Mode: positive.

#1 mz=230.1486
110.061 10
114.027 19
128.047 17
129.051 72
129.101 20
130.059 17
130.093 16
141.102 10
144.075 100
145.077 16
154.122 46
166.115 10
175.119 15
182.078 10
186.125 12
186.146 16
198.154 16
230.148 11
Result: Tentative formulas, best first: C10H20N3O3+, score 0.16. Low-mass fragments fit 144.075 C5H10N3O2+. RT = 2.8 min

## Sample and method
Source given for the study: animalia
Mass spectrometer: maXis
Preparation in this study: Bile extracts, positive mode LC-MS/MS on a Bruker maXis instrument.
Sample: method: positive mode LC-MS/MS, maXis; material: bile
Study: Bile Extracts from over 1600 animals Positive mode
